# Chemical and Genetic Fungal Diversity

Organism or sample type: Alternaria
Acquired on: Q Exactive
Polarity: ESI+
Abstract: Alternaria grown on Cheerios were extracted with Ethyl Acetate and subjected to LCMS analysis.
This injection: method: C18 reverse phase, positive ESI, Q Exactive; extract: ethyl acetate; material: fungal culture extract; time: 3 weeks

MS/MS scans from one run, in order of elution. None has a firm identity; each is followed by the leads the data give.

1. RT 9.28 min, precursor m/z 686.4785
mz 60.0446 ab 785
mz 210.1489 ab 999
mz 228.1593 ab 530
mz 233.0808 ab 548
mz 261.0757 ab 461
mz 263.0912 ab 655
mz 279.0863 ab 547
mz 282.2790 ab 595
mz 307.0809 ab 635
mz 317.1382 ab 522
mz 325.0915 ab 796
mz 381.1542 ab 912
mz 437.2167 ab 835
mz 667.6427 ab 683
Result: Best ion formula, uncertain: C35H65N4O9+. What was isolated is the M+1 isotope of that ion.

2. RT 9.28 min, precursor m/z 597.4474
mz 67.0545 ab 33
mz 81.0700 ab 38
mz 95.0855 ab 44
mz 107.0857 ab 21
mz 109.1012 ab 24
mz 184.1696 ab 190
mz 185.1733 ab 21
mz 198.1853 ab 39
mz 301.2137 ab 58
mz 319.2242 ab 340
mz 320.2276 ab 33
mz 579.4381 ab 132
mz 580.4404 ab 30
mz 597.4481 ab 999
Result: Ion C36H62NaO5+, likely [M+Na]+ of C36H62O5; structure open.
Annotated peaks: m/z 597.4481 C36H62NaO5+ precursor | m/z 579.4381 C36H60NaO4+ loss of H2O | m/z 319.2242 C18H32NaO3+ | m/z 301.2137 C18H30NaO2+ | m/z 109.1012 C8H13+ | m/z 107.0857 C8H11+ | m/z 95.0855 C7H11+ | m/z 81.0700 C6H9+ | m/z 67.0545 C5H7+

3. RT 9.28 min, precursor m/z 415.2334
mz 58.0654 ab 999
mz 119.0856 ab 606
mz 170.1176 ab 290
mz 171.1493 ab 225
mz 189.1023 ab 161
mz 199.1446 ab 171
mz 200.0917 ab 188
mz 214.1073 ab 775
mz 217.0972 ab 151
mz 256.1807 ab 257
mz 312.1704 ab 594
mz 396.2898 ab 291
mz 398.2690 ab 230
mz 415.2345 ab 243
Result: Tentatively Tentoxin, CC(C)CC1NC(=O)C(C)N(C)C(=O)CNC(=O)C(=Cc2ccccc2)N(C)C1=O or a related isomer (C22H30N4O4, [M+H]+).
Structure candidates for C22H30N4O4 [M+H]+, most likely first: Tentoxin, CC(C)CC1NC(=O)C(C)N(C)C(=O)CNC(=O)C(=Cc2ccccc2)N(C)C1=O: 50% | CC(C)CC1NC(=O)C(=Cc2ccccc2)N(C)C(=O)CNC(=O)C(C)N(C)C1=O: 4% | CC(C)CC1NC(=O)CNC(=O)C(=Cc2ccccc2)N(C)C(=O)C(C)N(C)C1=O: 3% | not listed: 43%
Annotated peaks: m/z 415.2345 C22H31N4O4+ precursor | m/z 312.1704 C18H22N3O2+ | m/z 256.1807 C16H22N3+ | m/z 217.0972 C12H13N2O2+ | m/z 214.1073 C10H16NO4+ | m/z 200.0917 C9H14NO4+ | m/z 199.1446 C10H19N2O2+ | m/z 189.1023 C11H13N2O+ | m/z 171.1493 C9H19N2O+ | m/z 170.1176 C9H16NO2+ | m/z 119.0856 C9H11+ | m/z 58.0654 C3H8N+

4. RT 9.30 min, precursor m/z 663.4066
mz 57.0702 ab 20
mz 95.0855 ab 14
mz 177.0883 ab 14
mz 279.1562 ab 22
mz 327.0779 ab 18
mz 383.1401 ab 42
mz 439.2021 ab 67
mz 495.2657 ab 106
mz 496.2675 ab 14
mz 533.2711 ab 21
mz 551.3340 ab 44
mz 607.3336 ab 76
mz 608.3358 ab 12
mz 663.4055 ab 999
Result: Low-mass fragments fit 95.0855 C7H11+, 57.0702 C4H9+.

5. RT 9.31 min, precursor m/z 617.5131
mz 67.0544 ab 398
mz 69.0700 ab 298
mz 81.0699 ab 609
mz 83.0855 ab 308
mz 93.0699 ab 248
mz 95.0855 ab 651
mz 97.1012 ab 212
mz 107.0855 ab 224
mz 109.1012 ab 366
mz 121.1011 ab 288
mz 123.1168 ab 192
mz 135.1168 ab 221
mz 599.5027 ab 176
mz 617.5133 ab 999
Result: Best ion formula, uncertain: C39H69O5+.
Annotated peaks: m/z 617.5133 C39H69O5+ precursor | m/z 599.5027 C39H67O4+ loss of H2O | m/z 135.1168 C10H15+ | m/z 123.1168 C9H15+ | m/z 121.1011 C9H13+ | m/z 109.1012 C8H13+ | m/z 107.0855 C8H11+ | m/z 97.1012 C7H13+ | m/z 95.0855 C7H11+ | m/z 93.0699 C7H9+ | m/z 83.0855 C6H11+ | m/z 81.0699 C6H9+ | m/z 69.0700 C5H9+ | m/z 67.0544 C5H7+

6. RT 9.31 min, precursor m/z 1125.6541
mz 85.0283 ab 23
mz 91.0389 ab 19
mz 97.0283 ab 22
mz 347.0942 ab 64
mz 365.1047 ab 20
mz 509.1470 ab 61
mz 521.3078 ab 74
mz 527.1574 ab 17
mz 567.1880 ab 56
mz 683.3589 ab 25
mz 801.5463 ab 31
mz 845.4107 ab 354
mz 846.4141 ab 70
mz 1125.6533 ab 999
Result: Low-mass fragments fit 97.0283 C5H5O2+, 91.0389 C3H7O3+, 85.0283 C4H5O2+.

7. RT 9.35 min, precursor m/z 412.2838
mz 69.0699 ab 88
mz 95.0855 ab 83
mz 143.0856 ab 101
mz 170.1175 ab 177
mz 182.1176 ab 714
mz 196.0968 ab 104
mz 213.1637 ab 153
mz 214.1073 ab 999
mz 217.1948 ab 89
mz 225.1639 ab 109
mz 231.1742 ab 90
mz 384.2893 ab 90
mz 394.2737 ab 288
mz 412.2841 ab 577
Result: Ion formula C26H38NO3+; adduct and structure open. Likely class: Prenol lipids.
Annotated peaks: m/z 412.2841 C26H38NO3+ precursor | m/z 394.2737 C26H36NO2+ loss of H2O | m/z 384.2893 C25H38NO2+ loss of CO | m/z 231.1742 C16H23O+ | m/z 225.1639 C17H21+ | m/z 217.1948 C16H25+ | m/z 213.1637 C16H21+ | m/z 196.0968 C10H14NO3+ | m/z 182.1176 C10H16NO2+ | m/z 170.1175 C9H16NO2+ | m/z 143.0856 C11H11+ | m/z 95.0855 C7H11+ | m/z 69.0699 C5H9+

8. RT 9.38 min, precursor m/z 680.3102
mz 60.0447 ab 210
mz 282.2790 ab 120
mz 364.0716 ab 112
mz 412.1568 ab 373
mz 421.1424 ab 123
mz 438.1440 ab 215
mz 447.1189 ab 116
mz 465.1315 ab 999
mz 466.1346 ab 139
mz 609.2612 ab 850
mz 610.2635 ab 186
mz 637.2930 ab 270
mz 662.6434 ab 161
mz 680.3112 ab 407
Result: Low-mass fragments fit 60.0447 C2H6NO+.

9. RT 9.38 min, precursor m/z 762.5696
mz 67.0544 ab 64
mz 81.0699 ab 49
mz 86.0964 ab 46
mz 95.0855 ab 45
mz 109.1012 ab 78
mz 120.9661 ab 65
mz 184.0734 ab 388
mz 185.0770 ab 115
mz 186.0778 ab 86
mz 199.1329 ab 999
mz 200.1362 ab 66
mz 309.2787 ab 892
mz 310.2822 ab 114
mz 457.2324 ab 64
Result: Low-mass fragments fit 109.1012 C8H13+, 67.0544 C5H7+.

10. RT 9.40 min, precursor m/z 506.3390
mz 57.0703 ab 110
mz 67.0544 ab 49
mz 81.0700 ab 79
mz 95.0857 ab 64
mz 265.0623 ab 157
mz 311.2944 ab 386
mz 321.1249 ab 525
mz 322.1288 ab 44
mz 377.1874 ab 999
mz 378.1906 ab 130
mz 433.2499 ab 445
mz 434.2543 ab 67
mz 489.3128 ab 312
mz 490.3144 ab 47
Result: Best ion formula, uncertain: C29H49NO4P+.
Annotated peaks: m/z 489.3128 C29H46O4P+ loss of NH3 | m/z 433.2499 C25H38O4P+ loss of C4H11N | m/z 377.1874 C21H30O4P+ | m/z 321.1249 C17H22O4P+ | m/z 265.0623 C13H14O4P+ | m/z 95.0857 C7H11+ | m/z 81.0700 C6H9+ | m/z 67.0544 C5H7+ | m/z 57.0703 C4H9+

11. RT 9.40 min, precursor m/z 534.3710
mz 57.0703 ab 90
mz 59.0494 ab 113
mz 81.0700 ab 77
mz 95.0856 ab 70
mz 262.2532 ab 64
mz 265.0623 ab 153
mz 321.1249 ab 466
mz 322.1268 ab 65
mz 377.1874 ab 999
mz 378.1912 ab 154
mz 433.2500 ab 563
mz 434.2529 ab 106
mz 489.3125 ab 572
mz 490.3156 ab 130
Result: Precursor loses C2H7N to 489.3125. Low-mass fragments fit 95.0856 C7H11+, 81.0700 C6H9+, 59.0494 C3H7O+, 57.0703 C4H9+. Formula candidates: C31H53NO4P+ (score 0.13, explains 82%).

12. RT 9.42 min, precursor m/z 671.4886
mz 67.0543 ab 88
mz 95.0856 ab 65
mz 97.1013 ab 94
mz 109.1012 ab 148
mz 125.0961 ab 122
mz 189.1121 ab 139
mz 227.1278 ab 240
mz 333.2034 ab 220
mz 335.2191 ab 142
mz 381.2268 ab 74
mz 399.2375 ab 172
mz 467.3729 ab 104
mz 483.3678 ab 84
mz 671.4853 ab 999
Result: Low-mass fragments fit 125.0961 C8H13O+, 109.1012 C8H13+, 97.1013 C7H13+, 95.0856 C7H11+, 67.0543 C5H7+.

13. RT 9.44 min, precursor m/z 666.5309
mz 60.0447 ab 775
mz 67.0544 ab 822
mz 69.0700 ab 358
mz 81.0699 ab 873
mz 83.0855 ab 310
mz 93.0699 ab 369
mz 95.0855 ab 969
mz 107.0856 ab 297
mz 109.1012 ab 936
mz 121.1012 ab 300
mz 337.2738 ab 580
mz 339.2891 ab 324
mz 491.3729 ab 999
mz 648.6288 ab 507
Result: Best ion formula, uncertain: C39H72NO7+. Another ion of the same compound would help confirm this.
Annotated peaks: m/z 491.3729 C30H51O5+ | m/z 339.2891 C21H39O3+ | m/z 337.2738 C21H37O3+ | m/z 121.1012 C9H13+ | m/z 109.1012 C8H13+ | m/z 107.0856 C8H11+ | m/z 95.0855 C7H11+ | m/z 93.0699 C7H9+ | m/z 83.0855 C6H11+ | m/z 81.0699 C6H9+ | m/z 69.0700 C5H9+ | m/z 67.0544 C5H7+

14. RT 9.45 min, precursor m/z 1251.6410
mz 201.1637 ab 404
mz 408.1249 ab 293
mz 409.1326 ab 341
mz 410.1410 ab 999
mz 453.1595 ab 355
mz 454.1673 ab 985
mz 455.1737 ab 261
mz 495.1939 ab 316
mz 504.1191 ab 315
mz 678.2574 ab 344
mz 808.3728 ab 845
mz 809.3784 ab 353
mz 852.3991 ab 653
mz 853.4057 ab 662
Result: No annotation.

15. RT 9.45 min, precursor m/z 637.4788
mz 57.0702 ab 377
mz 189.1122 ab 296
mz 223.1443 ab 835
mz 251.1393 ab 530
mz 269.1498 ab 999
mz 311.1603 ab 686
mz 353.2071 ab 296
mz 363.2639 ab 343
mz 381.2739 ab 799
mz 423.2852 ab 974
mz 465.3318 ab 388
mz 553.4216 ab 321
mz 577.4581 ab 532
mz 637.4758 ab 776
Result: Precursor loses C2H4O2 to 577.4581. Formula candidates: C36H65N2O7+ (score 0.69, explains 100%). If C36H65N2O7+: fragments: 577.4581 C34H61N2O5+, 553.4216 C31H57N2O6+, 465.3318 C26H45N2O5+, 423.2852 C23H39N2O5+, 381.2739 C21H37N2O4+, 363.2639 C21H35N2O3+, 353.2071 C18H29N2O5+, 311.1603 C15H23N2O5+, 269.1498 C13H21N2O4+, 251.1393 C13H19N2O3+, 223.1443 C12H19N2O2+, 189.1122 C9H17O4+, 57.0702 C4H9+.

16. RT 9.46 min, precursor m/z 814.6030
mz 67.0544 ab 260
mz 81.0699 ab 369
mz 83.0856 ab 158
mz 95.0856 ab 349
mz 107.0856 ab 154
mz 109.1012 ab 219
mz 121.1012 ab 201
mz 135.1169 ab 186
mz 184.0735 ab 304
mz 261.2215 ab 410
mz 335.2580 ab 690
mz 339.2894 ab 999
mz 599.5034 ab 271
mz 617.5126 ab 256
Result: Low-mass fragments fit 135.1169 C10H15+, 121.1012 C9H13+, 109.1012 C8H13+, 107.0856 C8H11+, 95.0856 C7H11+, 83.0856 C6H11+, 81.0699 C6H9+, 67.0544 C5H7+.

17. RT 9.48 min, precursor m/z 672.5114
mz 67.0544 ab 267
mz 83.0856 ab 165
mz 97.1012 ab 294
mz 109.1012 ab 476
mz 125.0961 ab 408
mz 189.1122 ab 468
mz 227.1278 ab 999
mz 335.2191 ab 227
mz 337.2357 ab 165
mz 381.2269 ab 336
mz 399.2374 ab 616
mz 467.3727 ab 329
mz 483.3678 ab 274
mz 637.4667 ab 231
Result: Low-mass fragments fit 125.0961 C8H13O+, 109.1012 C8H13+, 97.1012 C7H13+, 83.0856 C6H11+, 67.0544 C5H7+.

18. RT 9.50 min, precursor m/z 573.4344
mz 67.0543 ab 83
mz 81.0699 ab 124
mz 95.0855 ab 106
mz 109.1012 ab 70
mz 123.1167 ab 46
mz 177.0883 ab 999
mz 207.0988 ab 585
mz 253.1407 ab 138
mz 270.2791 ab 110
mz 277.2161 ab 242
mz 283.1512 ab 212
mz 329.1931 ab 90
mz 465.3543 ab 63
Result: Low-mass fragments fit 109.1012 C8H13+, 95.0855 C7H11+, 81.0699 C6H9+, 67.0543 C5H7+.

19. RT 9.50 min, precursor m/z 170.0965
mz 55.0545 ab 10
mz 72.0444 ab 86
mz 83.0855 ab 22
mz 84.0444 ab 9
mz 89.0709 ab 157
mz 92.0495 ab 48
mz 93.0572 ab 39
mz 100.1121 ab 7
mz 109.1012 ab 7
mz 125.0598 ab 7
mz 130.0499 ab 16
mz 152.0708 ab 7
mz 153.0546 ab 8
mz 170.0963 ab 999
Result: Ion formula C12H12N+; adduct and structure open.

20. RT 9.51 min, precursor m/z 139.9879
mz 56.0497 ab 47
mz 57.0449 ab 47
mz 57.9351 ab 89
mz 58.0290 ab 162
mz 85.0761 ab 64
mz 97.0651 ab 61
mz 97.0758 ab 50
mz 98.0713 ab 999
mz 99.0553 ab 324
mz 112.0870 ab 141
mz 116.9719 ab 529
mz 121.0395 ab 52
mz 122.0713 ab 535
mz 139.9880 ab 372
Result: Unassigned.

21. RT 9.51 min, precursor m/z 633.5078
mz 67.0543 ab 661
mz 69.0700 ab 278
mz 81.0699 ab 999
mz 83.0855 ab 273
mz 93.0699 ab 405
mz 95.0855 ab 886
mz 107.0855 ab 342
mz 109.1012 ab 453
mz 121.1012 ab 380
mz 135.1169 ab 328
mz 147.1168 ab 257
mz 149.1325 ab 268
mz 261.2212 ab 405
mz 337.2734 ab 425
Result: Best ion formula, uncertain: C39H69O6+.
Annotated peaks: m/z 337.2734 C21H37O3+ | m/z 261.2212 C18H29O+ | m/z 149.1325 C11H17+ | m/z 147.1168 C11H15+ | m/z 135.1169 C10H15+ | m/z 121.1012 C9H13+ | m/z 109.1012 C8H13+ | m/z 107.0855 C8H11+ | m/z 95.0855 C7H11+ | m/z 93.0699 C7H9+ | m/z 83.0855 C6H11+ | m/z 81.0699 C6H9+ | m/z 69.0700 C5H9+ | m/z 67.0543 C5H7+

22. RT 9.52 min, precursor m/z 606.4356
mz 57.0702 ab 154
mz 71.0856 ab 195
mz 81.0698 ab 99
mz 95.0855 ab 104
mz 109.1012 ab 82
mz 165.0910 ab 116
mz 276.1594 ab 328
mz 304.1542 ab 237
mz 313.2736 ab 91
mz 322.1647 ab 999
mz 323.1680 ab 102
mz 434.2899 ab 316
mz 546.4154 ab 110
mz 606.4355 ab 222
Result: Precursor loses C2H4O2 to 546.4154. Formula candidates: C35H60NO7+ (score 0.76, explains 100%). If C35H60NO7+: assigned ions: 546.4154 C33H56NO5+, 434.2899 C25H40NO5+, 322.1647 C17H24NO5+, 313.2736 C19H37O3+, 304.1542 C17H22NO4+, 276.1594 C16H22NO3+, 165.0910 C10H13O2+, 109.1012 C8H13+, 95.0855 C7H11+, 81.0698 C6H9+, 71.0856 C5H11+, 57.0702 C4H9+.

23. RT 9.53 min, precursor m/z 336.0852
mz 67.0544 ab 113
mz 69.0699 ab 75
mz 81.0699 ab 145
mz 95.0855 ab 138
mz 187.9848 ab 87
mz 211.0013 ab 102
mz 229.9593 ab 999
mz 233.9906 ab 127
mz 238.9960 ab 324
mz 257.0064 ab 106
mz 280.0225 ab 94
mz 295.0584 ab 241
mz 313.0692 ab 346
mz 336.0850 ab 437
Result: Low-mass fragments fit 95.0855 C7H11+, 81.0699 C6H9+, 69.0699 C5H9+, 67.0544 C5H7+.

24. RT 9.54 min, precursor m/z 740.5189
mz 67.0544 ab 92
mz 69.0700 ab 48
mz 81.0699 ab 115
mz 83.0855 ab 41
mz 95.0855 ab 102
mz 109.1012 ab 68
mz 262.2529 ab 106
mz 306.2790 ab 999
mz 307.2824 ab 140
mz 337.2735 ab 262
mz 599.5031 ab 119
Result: Tentatively LNAPE 18:2/N-18:2, CCCCCC=CCC=CCCCCCCCC(=O)NCCOP(=O)(O)OCC(O)COC(=O)CCCCCCCC=CCC=CCCCCC or a related isomer (C41H74NO8P, [M+H]+). Likely class: Glycerophospholipids.
Structure candidates for C41H74NO8P [M+H]+, most likely first: LNAPE 18:2/N-18:2, CCCCCC=CCC=CCCCCCCCC(=O)NCCOP(=O)(O)OCC(O)COC(=O)CCCCCCCC=CCC=CCCCCC: 62% | not listed: 38%
Annotated peaks: m/z 599.5031 C39H67O4+ | m/z 337.2735 C21H37O3+ | m/z 306.2790 C20H36NO+ | m/z 262.2529 C18H32N+ | m/z 109.1012 C8H13+ | m/z 95.0855 C7H11+ | m/z 83.0855 C6H11+ | m/z 81.0699 C6H9+ | m/z 69.0700 C5H9+ | m/z 67.0544 C5H7+

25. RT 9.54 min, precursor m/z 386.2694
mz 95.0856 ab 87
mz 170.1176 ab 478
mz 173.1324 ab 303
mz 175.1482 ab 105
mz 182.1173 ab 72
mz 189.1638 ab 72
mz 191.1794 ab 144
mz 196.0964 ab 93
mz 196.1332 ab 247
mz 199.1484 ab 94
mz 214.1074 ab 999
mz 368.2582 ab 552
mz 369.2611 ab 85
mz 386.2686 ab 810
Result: Ion C24H36NO3+, likely [M+H]+ of C24H35NO3; structure open.
Annotated peaks: m/z 386.2686 C24H36NO3+ precursor | m/z 368.2582 C24H34NO2+ loss of H2O | m/z 199.1484 C15H19+ | m/z 196.1332 C11H18NO2+ | m/z 196.0964 C10H14NO3+ | m/z 191.1794 C14H23+ | m/z 189.1638 C14H21+ | m/z 182.1173 C10H16NO2+ | m/z 175.1482 C13H19+ | m/z 173.1324 C13H17+ | m/z 170.1176 C9H16NO2+ | m/z 95.0856 C7H11+

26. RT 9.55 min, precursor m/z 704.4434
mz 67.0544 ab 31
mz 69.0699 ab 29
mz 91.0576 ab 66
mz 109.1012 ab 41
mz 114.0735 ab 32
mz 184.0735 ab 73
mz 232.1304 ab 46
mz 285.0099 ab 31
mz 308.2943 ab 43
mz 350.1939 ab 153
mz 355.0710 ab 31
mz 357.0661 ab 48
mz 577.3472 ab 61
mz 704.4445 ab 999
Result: Low-mass fragments fit 109.1012 C8H13+, 69.0699 C5H9+, 67.0544 C5H7+.

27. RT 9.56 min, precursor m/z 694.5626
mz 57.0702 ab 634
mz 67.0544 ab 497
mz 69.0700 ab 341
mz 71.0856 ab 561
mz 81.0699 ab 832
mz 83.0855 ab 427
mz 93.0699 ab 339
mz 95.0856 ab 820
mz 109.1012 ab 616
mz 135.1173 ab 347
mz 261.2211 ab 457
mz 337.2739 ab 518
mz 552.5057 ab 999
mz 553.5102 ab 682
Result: Low-mass fragments fit 135.1173 C10H15+, 109.1012 C8H13+, 95.0856 C7H11+, 93.0699 C7H9+, 83.0855 C6H11+, 81.0699 C6H9+, 71.0856 C5H11+, 69.0700 C5H9+, 67.0544 C5H7+, 57.0702 C4H9+.

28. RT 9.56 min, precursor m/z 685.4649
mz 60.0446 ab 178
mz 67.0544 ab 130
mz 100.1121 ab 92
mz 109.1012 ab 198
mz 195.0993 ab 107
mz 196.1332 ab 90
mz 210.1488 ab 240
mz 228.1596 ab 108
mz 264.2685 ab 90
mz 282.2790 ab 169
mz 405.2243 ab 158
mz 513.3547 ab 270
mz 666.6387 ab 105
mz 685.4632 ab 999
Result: Low-mass fragments fit 109.1012 C8H13+, 100.1121 C6H14N+, 67.0544 C5H7+, 60.0446 C2H6NO+.

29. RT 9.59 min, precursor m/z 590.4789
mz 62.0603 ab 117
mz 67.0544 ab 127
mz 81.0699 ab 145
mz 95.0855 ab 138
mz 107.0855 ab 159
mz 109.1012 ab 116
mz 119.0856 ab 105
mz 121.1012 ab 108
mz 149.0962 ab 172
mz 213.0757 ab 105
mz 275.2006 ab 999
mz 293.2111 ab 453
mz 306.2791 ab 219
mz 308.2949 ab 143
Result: Best ion formula, uncertain: C36H64NO5+. This scan alone may not settle the call.
Annotated peaks: m/z 308.2949 C20H38NO+ | m/z 306.2791 C20H36NO+ | m/z 293.2111 C18H29O3+ | m/z 275.2006 C18H27O2+ | m/z 213.0757 C10H13O5+ | m/z 149.0962 C10H13O+ | m/z 121.1012 C9H13+ | m/z 119.0856 C9H11+ | m/z 109.1012 C8H13+ | m/z 107.0855 C8H11+ | m/z 95.0855 C7H11+ | m/z 81.0699 C6H9+ | m/z 67.0544 C5H7+
